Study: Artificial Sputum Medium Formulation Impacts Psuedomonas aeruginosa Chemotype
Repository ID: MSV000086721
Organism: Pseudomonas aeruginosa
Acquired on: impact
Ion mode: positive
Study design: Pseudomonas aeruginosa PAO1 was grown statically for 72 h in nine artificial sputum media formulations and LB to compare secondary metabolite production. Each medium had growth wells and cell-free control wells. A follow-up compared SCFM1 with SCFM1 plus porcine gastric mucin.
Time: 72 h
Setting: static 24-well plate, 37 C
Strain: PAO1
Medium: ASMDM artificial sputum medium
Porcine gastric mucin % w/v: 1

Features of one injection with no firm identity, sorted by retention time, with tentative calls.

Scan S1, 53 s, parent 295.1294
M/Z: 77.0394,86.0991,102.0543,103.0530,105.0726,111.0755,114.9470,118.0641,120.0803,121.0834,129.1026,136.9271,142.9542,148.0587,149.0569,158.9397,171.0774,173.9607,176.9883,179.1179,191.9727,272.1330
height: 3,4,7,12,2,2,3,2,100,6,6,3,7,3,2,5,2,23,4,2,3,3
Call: Likely formula C14H18N2O5 ([M+H]+, ion C14H19N2O5+). This scan alone may not settle the call. (p = 0.77).
Fragment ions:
102.0543: C4H8NO2+ (loss of C10H11NO3)
103.0530: C8H7+ (loss of C6H12N2O5)
120.0803: C8H10N+ (loss of C6H9NO5)
129.1026: C6H13N2O+ (loss of C8H6O4)

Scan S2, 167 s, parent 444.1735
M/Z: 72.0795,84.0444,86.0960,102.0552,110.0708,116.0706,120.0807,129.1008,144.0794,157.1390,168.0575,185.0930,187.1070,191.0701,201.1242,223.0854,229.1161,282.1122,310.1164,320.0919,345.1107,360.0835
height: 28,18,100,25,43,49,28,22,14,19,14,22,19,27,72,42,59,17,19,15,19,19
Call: Small ions: 120.0807 C8H10N+, 116.0706 C5H10NO2+, 110.0708 C5H8N3+, 102.0552 C4H8NO2+, 86.0960 C5H12N+, 84.0444 C4H6NO+.

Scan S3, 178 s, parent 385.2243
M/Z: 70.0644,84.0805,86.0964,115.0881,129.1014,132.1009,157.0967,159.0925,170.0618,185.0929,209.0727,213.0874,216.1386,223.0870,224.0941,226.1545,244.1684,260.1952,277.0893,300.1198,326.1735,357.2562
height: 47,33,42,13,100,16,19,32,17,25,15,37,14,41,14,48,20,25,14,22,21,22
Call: Small ions: 157.0967 C7H13N2O2+, 86.0964 C5H12N+, 84.0805 C5H10N+, 70.0644 C4H8N+.

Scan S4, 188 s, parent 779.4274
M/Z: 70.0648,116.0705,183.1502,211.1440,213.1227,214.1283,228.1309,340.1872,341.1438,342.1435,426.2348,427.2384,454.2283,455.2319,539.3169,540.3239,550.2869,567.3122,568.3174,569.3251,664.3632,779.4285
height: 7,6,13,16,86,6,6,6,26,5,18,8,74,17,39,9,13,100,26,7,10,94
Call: Ion formula probably C36H59N8O11+. Another ion of the same compound would help confirm this. (p = 0.61).
Fragment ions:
70.0648: C4H8N+
116.0705: C5H10NO2+
211.1440: C11H19N2O2+
213.1227: C10H17N2O3+
340.1872: C17H22N7O+
550.2869: C26H40N5O8+
664.3632: C31H50N7O9+ (loss of C5H9NO2)
779.4285: C36H59N8O11+ (precursor)

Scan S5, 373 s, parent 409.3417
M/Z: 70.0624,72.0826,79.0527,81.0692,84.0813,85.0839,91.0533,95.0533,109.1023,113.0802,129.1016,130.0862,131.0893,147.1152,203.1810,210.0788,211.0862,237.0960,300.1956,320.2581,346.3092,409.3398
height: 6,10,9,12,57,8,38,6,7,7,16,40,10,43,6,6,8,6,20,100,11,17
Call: Likely formula C24H44N2O3 ([M+H]+, ion C24H45N2O3+). (p = 0.83).
Fragment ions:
81.0692: C6H9+
84.0813: C5H10N+
91.0533: C7H7+
129.1016: C6H13N2O+
130.0862: C6H12NO2+
320.2581: C20H34NO2+ (loss of C4H11NO)
346.3092: C23H40NO+ (loss of CH5NO2)
409.3398: C24H45N2O3+ (precursor)

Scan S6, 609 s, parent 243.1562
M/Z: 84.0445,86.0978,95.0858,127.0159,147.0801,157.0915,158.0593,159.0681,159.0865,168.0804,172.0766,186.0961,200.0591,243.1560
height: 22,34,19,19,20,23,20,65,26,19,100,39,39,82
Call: No annotation.
